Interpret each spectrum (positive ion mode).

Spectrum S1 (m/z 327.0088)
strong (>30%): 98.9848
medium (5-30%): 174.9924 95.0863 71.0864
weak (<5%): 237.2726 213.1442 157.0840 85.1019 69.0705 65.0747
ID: The ion is C9H19Cl3O4P+. It comes off at 44.1 min.

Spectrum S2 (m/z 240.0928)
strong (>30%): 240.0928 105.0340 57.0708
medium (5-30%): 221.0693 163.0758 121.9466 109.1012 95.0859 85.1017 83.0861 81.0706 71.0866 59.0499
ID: Small ions: 71.0866 C5H11+, 57.0708 C4H9+. It comes off at 44.3 min.

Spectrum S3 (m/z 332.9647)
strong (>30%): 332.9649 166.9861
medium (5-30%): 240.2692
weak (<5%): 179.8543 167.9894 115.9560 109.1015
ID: The ion at 166.9861 would be the monomer if this is a proton-bound dimer. Tentative formulas, best first: C10H6FN2O6S2+, score 0.56. Top candidate: [M+H]+ of C10H5FN2O6S2. It comes off at 44.2 min.

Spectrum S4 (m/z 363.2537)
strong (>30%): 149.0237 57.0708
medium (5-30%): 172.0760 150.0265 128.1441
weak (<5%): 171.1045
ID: [M+H]+ of C22H34O4; a weak lead is Diheptyl phthalate, CCCCCCCOC(=O)c1ccccc1C(=O)OCCCCCCC or something close to it. Likely class: Benzene and substituted derivatives. Estimated probability 0.63. It comes off at 44.3 min.
Possible structures for C22H34O4 [M+H]+ (probability): Diisoheptyl phthalate, CC(C)CCCCOC(=O)c1ccccc1C(=O)OCCCCC(C)C, p=21%; Diheptyl phthalate, CCCCCCCOC(=O)c1ccccc1C(=O)OCCCCCCC, p=17%; something else, p=62%
Peak assignments: 149.0237: C8H5O3+; 57.0708: C4H9+

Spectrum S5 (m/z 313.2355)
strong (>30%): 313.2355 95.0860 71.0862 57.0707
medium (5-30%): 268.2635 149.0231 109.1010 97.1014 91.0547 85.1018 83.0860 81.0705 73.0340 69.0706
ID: Small ions: 97.1014 C7H13+, 95.0860 C7H11+, 91.0547 C7H7+, 85.1018 C6H13+, 83.0860 C6H11+, 81.0705 C6H9+, 71.0862 C5H11+, 69.0706 C5H9+, 57.0707 C4H9+. Tentative formulas, best first: C16H34NaO4+, score 0.21. It comes off at 44.1 min.

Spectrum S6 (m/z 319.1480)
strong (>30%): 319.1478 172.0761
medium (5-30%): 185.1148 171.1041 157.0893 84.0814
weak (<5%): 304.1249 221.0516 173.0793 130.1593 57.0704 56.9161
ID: [M+H]+ of C17H22N2O2S, probably N,N-dimethyl-5-piperidin-1-ylsulfonylnaphthalen-1-amine, CN(C)c1cccc2c(S(=O)(=O)N3CCCCC3)cccc12. Estimated probability 0.72. It comes off at 44.3 min.
Possible structures for C17H22N2O2S [M+H]+ (probability): N,N-dimethyl-5-piperidin-1-ylsulfonylnaphthalen-1-amine, CN(C)c1cccc2c(S(=O)(=O)N3CCCCC3)cccc12, p=72%; something else, p=28%
Peak assignments: 319.1478: C17H23N2O2S+ precursor; 172.0761: C11H10NO+; 157.0893: C11H11N+•; 84.0814: C5H10N+ tetrahydropyridinium (piperidine type)

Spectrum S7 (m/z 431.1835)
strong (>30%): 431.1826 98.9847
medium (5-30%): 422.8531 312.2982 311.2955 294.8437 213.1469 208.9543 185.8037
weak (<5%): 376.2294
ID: Tentative formulas, best first: C25H28NaO5+, score 0.20. It comes off at 44.2 min.

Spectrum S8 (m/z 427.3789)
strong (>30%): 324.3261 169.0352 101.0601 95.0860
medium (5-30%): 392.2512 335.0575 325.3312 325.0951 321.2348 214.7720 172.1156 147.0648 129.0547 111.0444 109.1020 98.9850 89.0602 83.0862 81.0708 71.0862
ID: Ion formula probably C26H51O4+. It comes off at 44.3 min.

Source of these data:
Source given for the study: environmental samples
Sample metadata: material: fracking fluid; method: amino acid targeted analysis
Data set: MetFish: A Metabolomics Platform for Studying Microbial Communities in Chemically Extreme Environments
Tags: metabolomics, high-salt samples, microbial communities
